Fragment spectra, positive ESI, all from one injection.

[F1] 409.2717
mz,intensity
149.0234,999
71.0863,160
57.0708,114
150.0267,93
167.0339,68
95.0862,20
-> Composition C22H42KO4+; not identified further. Another ion of the same compound would help confirm this. Observed at 20.4 min.

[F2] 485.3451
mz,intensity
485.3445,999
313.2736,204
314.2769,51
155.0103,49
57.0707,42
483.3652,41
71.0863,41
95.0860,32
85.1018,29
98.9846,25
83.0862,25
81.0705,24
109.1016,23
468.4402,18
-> By mass alone: 95.0860 C7H11+, 85.1018 C6H13+, 83.0862 C6H11+, 71.0863 C5H11+, 57.0707 C4H9+. Tentative formulas, best first: C25H50NaO7+ 0.16. Observed at 20.4 min.

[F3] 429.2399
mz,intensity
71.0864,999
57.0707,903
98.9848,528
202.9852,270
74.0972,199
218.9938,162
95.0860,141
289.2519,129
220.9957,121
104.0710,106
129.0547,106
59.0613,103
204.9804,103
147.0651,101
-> By mass alone: 104.0710 C4H10NO2+, 95.0860 C7H11+, 74.0972 C4H12N+, 71.0864 C5H11+, 57.0707 C4H9+. Observed at 20.5 min.

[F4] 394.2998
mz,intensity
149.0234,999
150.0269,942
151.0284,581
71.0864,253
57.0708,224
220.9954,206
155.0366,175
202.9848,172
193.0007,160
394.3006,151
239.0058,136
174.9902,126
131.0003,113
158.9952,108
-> By mass alone: 71.0864 C5H11+, 57.0708 C4H9+. Observed at 20.5 min.

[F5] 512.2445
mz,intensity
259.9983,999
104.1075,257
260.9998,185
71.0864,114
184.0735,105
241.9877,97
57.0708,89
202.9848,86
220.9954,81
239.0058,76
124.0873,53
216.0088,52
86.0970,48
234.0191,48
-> By mass alone: 124.0873 C6H10N3+, 104.1075 C5H14NO+, 71.0864 C5H11+, 57.0708 C4H9+. Observed at 20.5 min.

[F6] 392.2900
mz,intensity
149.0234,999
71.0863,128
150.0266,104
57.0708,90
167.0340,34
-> By mass alone: 71.0863 C5H11+, 57.0708 C4H9+. Observed at 20.5 min.

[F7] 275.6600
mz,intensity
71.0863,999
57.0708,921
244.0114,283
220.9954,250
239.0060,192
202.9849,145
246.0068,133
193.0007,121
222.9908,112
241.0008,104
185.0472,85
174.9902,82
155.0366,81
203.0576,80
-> By mass alone: 71.0863 C5H11+, 57.0708 C4H9+. Observed at 20.6 min.

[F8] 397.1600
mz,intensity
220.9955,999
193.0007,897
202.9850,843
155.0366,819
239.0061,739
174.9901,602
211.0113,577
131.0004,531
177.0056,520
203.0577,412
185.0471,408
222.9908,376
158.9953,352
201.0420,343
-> Not annotated. Observed at 20.6 min.

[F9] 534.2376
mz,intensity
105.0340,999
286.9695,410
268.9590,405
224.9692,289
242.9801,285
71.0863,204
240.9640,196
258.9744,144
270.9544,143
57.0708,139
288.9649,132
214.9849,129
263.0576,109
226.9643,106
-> By mass alone: 71.0863 C5H11+, 57.0708 C4H9+. Observed at 20.6 min.

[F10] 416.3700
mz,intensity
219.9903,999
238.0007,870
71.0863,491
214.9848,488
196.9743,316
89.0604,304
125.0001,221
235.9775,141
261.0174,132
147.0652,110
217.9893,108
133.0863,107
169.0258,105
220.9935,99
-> By mass alone: 89.0604 C4H9O2+, 71.0863 C5H11+. Observed at 20.6 min.

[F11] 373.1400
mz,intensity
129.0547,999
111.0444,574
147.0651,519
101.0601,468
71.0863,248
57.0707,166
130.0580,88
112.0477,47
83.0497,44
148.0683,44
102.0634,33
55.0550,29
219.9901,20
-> By mass alone: 101.0601 C5H9O2+, 71.0863 C5H11+, 57.0707 C4H9+. Observed at 20.6 min.

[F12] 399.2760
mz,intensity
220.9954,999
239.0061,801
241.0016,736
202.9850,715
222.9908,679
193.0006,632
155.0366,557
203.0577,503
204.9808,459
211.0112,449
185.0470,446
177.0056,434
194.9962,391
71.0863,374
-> By mass alone: 71.0863 C5H11+. Observed at 20.6 min.

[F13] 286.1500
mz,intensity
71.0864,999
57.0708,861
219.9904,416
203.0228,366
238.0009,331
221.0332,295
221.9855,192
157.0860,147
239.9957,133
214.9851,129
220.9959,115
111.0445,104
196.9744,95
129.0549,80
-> By mass alone: 71.0864 C5H11+, 57.0708 C4H9+. Observed at 20.6 min.

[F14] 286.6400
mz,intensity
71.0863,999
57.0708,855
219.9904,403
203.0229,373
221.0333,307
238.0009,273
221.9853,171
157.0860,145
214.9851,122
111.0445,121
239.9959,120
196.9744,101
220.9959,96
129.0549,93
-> By mass alone: 71.0863 C5H11+, 57.0708 C4H9+. Observed at 20.6 min.

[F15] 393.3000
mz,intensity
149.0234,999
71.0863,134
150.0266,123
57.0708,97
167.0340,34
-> Ion C22H42NaO4+, likely [M+Na]+ of C22H42O4; structure open. Observed at 20.6 min.

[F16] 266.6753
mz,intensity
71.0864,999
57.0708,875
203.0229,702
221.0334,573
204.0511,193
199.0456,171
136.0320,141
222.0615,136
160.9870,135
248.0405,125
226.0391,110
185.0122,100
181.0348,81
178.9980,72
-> By mass alone: 57.0708 C4H9+. Observed at 20.7 min.

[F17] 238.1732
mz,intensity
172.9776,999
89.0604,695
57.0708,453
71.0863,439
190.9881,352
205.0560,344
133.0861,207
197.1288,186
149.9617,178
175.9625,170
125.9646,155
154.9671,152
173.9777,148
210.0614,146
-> No confident match or formula. Observed at 20.7 min.

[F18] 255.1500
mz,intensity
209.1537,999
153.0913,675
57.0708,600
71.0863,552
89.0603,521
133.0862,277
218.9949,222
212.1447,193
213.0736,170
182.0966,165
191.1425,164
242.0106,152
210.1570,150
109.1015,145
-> Mass differences fit HNCO to 212.1447. By mass alone: 109.1015 C8H13+, 71.0863 C5H11+, 57.0708 C4H9+. Observed at 20.7 min.

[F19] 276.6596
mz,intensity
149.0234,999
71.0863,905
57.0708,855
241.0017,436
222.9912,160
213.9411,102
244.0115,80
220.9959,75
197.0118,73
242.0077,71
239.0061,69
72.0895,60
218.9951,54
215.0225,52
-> By mass alone: 71.0863 C5H11+, 57.0708 C4H9+. Observed at 20.7 min.

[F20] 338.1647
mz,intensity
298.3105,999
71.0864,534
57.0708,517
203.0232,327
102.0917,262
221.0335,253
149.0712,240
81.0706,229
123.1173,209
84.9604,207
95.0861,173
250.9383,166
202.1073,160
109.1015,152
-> Tentative composition C14H28NO6S+. This spectrum alone may not be enough to confirm it. Observed at 20.8 min.
Ranked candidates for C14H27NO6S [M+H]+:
O=C(O)CCCCCCCCCCC(=O)NCCS(=O)(=O)O (in silico): 0.10
other: 0.90

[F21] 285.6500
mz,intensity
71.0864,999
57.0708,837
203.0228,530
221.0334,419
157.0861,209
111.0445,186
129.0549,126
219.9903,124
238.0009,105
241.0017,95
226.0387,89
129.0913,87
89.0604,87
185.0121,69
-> By mass alone: 71.0864 C5H11+, 57.0708 C4H9+. Observed at 20.8 min.

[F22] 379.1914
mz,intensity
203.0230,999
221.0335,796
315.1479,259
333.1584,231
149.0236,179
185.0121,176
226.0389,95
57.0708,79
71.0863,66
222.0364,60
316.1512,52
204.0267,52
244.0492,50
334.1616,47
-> By mass alone: 71.0863 C5H11+, 57.0708 C4H9+. Observed at 20.8 min.

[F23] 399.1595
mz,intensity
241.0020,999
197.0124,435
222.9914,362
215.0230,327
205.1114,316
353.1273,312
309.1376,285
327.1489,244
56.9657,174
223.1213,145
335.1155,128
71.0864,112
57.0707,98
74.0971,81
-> By mass alone: 74.0971 C4H12N+, 71.0864 C5H11+, 57.0707 C4H9+. Observed at 20.9 min.

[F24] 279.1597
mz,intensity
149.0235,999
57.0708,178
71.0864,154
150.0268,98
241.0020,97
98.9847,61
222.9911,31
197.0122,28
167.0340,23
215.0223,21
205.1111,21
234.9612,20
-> By mass alone: 71.0864 C5H11+, 57.0708 C4H9+. Tentative formulas, best first: C16H23O4+ 0.65. The first would be C16H22O4 as [M+H]+. Observed at 20.9 min.

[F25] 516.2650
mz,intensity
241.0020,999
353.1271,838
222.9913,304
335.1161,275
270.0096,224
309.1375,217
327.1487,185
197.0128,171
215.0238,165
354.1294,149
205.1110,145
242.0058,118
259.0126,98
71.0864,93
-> By mass alone: 71.0864 C5H11+. Observed at 21.0 min.

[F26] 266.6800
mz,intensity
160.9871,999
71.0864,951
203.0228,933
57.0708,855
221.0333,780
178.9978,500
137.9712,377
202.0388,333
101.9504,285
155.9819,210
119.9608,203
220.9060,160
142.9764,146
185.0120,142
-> By mass alone: 57.0708 C4H9+. Observed at 21.0 min.

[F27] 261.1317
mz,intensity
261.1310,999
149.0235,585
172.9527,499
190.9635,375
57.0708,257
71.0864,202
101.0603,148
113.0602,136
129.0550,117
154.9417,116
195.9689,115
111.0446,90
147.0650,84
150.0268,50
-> By mass alone: 71.0864 C5H11+, 57.0708 C4H9+. Observed at 21.0 min.

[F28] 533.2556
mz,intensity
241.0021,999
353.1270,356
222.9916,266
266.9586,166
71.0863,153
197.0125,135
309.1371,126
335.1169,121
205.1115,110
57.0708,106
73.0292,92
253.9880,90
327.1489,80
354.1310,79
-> By mass alone: 73.0292 C3H5O2+, 71.0863 C5H11+, 57.0708 C4H9+. Observed at 21.1 min.

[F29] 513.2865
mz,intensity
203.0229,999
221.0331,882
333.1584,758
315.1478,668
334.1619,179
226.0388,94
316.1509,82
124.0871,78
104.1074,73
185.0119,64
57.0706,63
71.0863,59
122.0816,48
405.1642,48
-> By mass alone: 124.0871 C6H10N3+, 104.1074 C5H14NO+, 71.0863 C5H11+, 57.0706 C4H9+. Observed at 21.2 min.

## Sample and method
Species: Theonella swinhoei
Instrument: Q Exactive
Study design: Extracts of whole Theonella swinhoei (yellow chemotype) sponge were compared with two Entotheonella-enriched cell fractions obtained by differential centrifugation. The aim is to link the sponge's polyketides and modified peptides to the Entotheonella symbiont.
Sample: strain: yellow chemotype
Study: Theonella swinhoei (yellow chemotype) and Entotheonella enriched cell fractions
